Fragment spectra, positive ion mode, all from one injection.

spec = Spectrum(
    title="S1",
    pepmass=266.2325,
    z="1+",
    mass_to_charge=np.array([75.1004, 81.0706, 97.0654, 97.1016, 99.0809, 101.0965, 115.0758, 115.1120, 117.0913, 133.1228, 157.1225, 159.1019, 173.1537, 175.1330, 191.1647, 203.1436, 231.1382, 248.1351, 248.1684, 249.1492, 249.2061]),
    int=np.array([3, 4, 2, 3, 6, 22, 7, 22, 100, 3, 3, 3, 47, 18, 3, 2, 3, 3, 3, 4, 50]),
    label=["", "C6H9+", "", "", "C6H11O+", "C6H13O+", "C6H11O2+", "C7H15O+", "C6H13O2+", "", "", "", "C10H21O2+ loss of C3H11NO2", "", "", "", "", "", "", "", "C13H29O4+ loss of NH3"]
)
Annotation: Tentatively Tri(propylene glycol) butyl ether, CCCCOCC(C)OCC(C)OCC(C)O or a related isomer (C13H28O4, [M+NH4]+). Class: Organooxygen compounds. Retention 468 s.
Candidates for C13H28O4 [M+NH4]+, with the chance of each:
  3-[3-(3-butoxypropoxy)propoxy]propan-1-ol, CCCCOCCCOCCCOCCCO (23%)
  Tri(propylene glycol) butyl ether, CCCCOCC(C)OCC(C)OCC(C)O (5%)
  not listed (72%)

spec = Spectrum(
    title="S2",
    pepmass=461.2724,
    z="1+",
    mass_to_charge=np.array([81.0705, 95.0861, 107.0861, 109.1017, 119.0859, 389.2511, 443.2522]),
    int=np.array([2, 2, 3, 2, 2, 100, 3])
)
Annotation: Ranked ion formulas (unconfirmed): C27H41O4S+ 0.28; C21H42NaO9+ 0.11. Retention 454 s.

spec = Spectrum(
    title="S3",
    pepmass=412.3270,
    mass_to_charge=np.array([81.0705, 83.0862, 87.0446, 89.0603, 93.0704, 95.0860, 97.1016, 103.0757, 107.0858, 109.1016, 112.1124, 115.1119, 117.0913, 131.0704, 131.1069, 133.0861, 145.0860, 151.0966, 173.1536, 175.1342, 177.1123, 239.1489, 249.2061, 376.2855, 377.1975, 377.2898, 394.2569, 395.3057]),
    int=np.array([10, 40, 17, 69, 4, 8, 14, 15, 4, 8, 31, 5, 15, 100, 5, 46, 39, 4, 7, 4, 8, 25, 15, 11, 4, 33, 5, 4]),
    label=["C6H9+", "C6H11+", "C4H7O2+", "C4H9O2+", "C7H9+", "C7H11+", "C7H13+", "C5H11O2+", "", "C8H13+", "", "C7H15O+", "C6H13O2+", "C6H11O3+", "C7H15O2+", "C6H13O3+", "C7H13O3+", "C6H15O4+", "C10H21O2+", "", "C8H17O4+", "C10H23O6+", "C13H29O4+", "", "", "C20H41O6+ loss of H2O + NH3", "", ""]
)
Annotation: Ion formula probably C20H46NO7+. Retention 453 s.

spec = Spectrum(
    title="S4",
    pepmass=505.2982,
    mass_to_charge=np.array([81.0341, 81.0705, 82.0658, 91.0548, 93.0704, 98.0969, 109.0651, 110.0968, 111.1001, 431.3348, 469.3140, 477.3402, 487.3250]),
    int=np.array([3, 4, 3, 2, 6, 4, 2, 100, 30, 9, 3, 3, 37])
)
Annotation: Ion formula probably C23H46NaO10+. Another ion of the same compound would help confirm this. Much of the strong signal is not assigned to this ion. Retention 442 s.

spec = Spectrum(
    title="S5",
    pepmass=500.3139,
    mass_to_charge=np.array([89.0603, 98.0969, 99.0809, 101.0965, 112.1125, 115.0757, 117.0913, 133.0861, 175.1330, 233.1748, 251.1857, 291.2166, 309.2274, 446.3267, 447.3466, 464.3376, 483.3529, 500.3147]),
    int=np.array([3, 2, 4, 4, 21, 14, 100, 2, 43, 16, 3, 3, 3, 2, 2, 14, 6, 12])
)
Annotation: Ranked ion formulas (unconfirmed): C26H47NO6P+ 0.51. Top candidate: [M+H]+ of C26H46NO6P. Under C26H47NO6P+: fragment formulas: 175.1330 C9H19O3+, 117.0913 C6H13O2+, 115.0757 C6H11O2+, 112.1125 C7H14N+, 99.0809 C6H11O+. Retention 464 s.

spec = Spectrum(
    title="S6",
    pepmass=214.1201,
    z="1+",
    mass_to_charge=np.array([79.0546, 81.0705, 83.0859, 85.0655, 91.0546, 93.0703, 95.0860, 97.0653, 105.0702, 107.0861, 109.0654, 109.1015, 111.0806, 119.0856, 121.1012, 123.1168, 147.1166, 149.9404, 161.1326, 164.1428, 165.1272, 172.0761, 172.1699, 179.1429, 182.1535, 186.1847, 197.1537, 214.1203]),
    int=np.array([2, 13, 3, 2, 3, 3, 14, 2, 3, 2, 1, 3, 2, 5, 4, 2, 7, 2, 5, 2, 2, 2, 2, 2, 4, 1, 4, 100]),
    label=["C6H7+", "C6H9+", "C6H11+", "C5H9O+", "C7H7+", "C7H9+", "C7H11+", "C6H9O+", "C8H9+", "C8H11+", "C7H9O+", "C8H13+", "C7H11O+", "C9H11+ loss of C3H6NNaO", "C9H13+ loss of C3H4NNaO", "C9H15+ loss of C3H2NNaO", "C11H15+ loss of CH2NNaO", "", "C12H17+ loss of NNaO", "", "C11H17O+ loss of CNNa", "", "", "", "", "", "", "precursor"]
)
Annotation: Ion formula probably C12H17NNaO+. Retention 461 s.

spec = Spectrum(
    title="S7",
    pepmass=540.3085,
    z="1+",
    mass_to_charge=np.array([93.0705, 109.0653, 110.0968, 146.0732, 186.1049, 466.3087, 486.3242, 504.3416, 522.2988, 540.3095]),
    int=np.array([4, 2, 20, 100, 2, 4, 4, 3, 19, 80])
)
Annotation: Ranked ion formulas (unconfirmed): C28H47NO7P+ 0.84. Top candidate: [M+H]+ of C28H46NO7P. Under C28H47NO7P+: peaks explained: 522.2988 C28H45NO6P+, 110.0968 C7H12N+, 93.0705 C7H9+. Losses from the precursor: H2O to 522.2988. Retention 440 s.

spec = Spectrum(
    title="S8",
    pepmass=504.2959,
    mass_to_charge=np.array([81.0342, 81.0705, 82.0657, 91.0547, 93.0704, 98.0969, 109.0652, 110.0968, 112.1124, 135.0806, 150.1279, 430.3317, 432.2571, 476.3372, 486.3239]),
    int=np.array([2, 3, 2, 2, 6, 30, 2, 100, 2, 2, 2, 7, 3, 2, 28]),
    label=["", "", "", "", "C7H9+", "C6H12N+", "", "C7H12N+", "", "", "", "", "", "", ""]
)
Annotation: Ion formula probably C28H42NO7+. Another ion of the same compound would help confirm this. Retention 447 s.

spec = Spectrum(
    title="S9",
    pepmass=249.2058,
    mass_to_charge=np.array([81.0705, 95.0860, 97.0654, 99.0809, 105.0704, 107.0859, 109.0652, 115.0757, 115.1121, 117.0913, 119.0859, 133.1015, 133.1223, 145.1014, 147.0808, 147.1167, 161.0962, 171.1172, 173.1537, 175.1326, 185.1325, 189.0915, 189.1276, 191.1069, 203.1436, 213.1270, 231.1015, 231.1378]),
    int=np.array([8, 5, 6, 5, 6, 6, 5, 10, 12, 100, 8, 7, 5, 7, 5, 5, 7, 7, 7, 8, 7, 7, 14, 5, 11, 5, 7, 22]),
    label=["C6H9+", "C7H11+", "C6H9O+", "C6H11O+", "C8H9+", "C8H11+", "C7H9O+", "C6H11O2+", "C7H15O+", "C6H13O2+", "C9H11+", "C10H13+", "C7H17O2+", "", "", "C11H15+", "", "", "C10H21O2+ loss of C3H8O2", "C9H19O3+ loss of C4H10O", "", "", "", "", "", "", "", ""]
)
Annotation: Ion C13H29O4+, likely [M+H]+ of C13H28O4; structure open. Class: Organooxygen compounds. Retention 465 s.

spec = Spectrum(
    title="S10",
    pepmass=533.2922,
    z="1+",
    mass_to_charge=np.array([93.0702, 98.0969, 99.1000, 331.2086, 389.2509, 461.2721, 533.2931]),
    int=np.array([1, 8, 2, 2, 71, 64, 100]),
    label=["", "", "", "", "C18H38NaO7+", "C21H42NaO9+ loss of C3H4O2", "precursor"]
)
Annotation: Ion C24H46NaO11+, likely [M+Na]+ of C24H46O11; structure open. Retention 466 s.

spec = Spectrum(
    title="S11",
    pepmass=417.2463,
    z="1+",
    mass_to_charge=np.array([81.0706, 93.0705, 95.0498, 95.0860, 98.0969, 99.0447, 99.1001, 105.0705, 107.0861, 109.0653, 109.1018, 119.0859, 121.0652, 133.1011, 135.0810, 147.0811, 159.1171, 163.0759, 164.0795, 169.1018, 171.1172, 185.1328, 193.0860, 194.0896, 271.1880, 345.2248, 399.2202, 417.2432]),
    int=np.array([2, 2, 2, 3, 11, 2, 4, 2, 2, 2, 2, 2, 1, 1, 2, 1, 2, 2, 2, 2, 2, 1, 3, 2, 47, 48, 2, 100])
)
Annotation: Losses from the precursor: C6H10O4 to 271.1880. By mass alone: 107.0861 C8H11+, 98.0969 C6H12N+, 95.0860 C7H11+. Retention 451 s.

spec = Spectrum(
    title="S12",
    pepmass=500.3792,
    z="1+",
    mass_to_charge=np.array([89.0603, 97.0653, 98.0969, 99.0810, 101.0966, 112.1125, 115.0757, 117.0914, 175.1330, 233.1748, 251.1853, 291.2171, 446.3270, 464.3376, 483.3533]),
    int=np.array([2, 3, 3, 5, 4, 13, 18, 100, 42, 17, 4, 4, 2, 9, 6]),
    label=["", "", "", "C6H11O+", "", "", "C6H11O2+", "C6H13O2+", "C9H19O3+", "C12H25O4+", "", "", "", "", "C24H51O9+ loss of NH3"]
)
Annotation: [M+NH4]+ of C24H50O9, probably PPG (8), CC(O)COC(C)COC(C)COC(C)COC(C)COC(C)COC(C)COC(C)CO. Class: Organooxygen compounds. Retention 471 s.
Candidates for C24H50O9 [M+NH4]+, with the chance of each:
  PPG (8), CC(O)COC(C)COC(C)COC(C)COC(C)COC(C)COC(C)COC(C)CO (76%)
  OCCCOCCCOCCCOCCCOCCCOCCCOCCCOCCCO (5%)
  CC(O)COC(C)COC(C)COC(C)COCC(C)OCC(C)OCC(C)OCC(C)O (4%)
  not listed (15%)

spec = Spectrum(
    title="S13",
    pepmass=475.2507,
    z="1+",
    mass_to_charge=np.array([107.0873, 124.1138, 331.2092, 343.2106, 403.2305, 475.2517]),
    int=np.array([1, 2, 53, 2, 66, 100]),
    label=["", "", "C15H32NaO6+", "", "C18H36NaO8+ loss of C3H4O2", "precursor"]
)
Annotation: Ion C21H40NaO10+, likely [M+Na]+ of C21H40O10; structure open. Class: Carboxylic acids and derivatives. Retention 461 s.

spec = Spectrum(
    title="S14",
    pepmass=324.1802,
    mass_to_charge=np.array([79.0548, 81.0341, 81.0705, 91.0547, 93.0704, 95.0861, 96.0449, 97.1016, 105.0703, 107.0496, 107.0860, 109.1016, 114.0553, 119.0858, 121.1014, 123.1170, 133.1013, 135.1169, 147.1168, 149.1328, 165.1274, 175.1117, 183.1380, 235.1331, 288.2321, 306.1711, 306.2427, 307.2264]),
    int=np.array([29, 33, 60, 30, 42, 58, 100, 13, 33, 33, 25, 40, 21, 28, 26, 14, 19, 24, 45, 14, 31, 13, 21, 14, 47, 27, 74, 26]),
    label=["C6H7+", "C5H5O+", "C6H9+", "C7H7+", "C7H9+", "C7H11+", "C5H6NO+", "C7H13+", "C8H9+", "C7H7O+", "C8H11+", "C8H13+", "C5H8NO2+", "C9H11+", "C9H13+", "C9H15+", "C10H13+", "C10H15+", "C11H15+", "C11H17+", "C11H17O+", "C12H15O+", "C11H19O2+", "C14H19O3+ loss of C3H7NO2", "", "C17H24NO4+ loss of H2O", "", ""]
)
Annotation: Ion formula probably C17H26NO5+. Retention 468 s.
Candidates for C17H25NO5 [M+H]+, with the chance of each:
  CCCCCC=CC=CC=CC(=O)C1(O)C(=O)NC(CO)C1O (7%)
  5-hydroxy-9-methylstreptimidone, CC=CC(C)=CC(C)(O)C(=O)CC(O)CC1CC(=O)N=C(O)C1 (4%)
  not listed (89%)

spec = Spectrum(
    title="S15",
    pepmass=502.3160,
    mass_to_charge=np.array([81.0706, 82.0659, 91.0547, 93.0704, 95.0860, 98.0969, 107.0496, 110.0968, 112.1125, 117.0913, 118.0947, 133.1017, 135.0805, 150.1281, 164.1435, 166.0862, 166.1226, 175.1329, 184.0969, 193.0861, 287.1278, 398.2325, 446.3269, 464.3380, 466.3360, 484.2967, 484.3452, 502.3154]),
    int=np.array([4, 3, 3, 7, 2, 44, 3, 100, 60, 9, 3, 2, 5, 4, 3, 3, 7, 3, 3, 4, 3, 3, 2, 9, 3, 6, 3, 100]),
    label=["C6H9+", "", "", "C7H9+", "", "C6H12N+", "", "C7H12N+", "C7H14N+", "C6H13O2+", "", "", "C9H11O+", "", "", "", "C10H16NO+", "", "", "C11H13O3+", "", "", "", "", "", "", "", "precursor"]
)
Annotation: Ion formula probably C29H44NO6+. This spectrum alone may not be enough to confirm it. Retention 465 s.

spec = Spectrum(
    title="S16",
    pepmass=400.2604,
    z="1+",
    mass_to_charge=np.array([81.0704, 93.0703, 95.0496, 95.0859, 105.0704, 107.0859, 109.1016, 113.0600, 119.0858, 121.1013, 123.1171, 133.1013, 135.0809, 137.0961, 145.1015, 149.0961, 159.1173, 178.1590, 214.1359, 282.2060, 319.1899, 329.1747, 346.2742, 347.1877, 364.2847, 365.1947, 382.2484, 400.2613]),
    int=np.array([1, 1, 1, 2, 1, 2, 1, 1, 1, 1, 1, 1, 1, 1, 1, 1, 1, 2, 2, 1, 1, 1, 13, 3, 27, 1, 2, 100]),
    label=["C6H9+", "", "", "C7H11+", "", "C8H11+", "", "", "", "C9H13+", "", "", "", "", "", "", "", "C12H20N+", "C12H21ClN+", "", "", "", "C22H36NO2+ loss of H3ClO", "", "C22H38NO3+ loss of HCl", "", "", "precursor"]
)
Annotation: Ion C22H39ClNO3+, likely [M+H]+ of C22H38ClNO3; structure open. Retention 437 s.

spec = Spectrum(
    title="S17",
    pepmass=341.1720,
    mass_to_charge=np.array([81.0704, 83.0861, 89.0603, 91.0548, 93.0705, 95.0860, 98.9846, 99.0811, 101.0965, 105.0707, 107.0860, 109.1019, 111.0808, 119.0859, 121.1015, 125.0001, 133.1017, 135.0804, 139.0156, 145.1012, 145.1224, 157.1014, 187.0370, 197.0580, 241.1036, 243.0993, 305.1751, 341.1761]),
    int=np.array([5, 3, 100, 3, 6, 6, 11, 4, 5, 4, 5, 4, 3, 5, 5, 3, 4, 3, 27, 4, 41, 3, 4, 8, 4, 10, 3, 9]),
    label=["C6H9+", "", "C4H9O2+", "", "C7H9+", "C7H11+", "H4O4P+", "", "C6H13O+", "C8H9+", "C8H11+", "C8H13+", "", "C9H11+", "C9H13+", "", "", "", "C3H8O4P+", "", "C8H17O2+", "", "", "C6H14O5P+", "", "C8H20O6P+ loss of C6H10O", "", "precursor"]
)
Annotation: Ion formula probably C14H30O7P+. Retention 435 s.

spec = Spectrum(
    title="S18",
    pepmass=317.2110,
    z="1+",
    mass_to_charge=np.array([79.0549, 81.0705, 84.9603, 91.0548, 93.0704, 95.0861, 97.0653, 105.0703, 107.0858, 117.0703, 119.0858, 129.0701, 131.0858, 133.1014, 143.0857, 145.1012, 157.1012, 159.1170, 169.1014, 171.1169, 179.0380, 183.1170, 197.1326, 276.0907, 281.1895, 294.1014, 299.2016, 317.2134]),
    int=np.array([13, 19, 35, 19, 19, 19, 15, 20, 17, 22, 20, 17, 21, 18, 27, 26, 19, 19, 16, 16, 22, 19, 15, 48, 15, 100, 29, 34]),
    label=["C6H7+", "C6H9+", "", "C7H7+", "C7H9+", "C7H11+", "C6H9O+", "C8H9+", "C8H11+", "C9H9+", "C9H11+", "C10H9+", "C10H11+", "C10H13+", "C11H11+", "C11H13+", "C12H13+", "C12H15+", "C13H13+", "C13H15+", "", "C14H15+", "C15H17+", "", "", "", "C20H27O2+ loss of H2O", "precursor"]
)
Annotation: Composition C20H29O3+; not identified further. Retention 462 s.

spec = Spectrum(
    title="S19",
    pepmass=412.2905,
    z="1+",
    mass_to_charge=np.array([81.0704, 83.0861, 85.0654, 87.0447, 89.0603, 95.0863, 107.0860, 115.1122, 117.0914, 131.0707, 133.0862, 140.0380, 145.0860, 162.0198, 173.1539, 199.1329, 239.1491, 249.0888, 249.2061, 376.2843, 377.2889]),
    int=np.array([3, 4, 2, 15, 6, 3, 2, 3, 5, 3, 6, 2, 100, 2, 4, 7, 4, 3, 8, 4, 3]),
    label=["", "C6H11+", "", "C4H7O2+", "C4H9O2+", "", "", "", "C6H13O2+", "", "C6H13O3+", "", "C7H13O3+", "", "C10H21O2+", "C11H19O3+", "C10H23O6+", "", "C13H29O4+", "", ""]
)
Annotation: Ion C19H42NO8+, likely [M+NH4]+ of C19H38O8; structure open. Retention 470 s.

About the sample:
Source given for the study: environmental samples
Mass spectrometer: Q Exactive
Preparation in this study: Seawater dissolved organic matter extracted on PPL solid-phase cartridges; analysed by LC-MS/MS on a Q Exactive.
Setting: coastal survey (SMART)
Material: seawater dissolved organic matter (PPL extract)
Extract: PPL solid phase extraction
Project: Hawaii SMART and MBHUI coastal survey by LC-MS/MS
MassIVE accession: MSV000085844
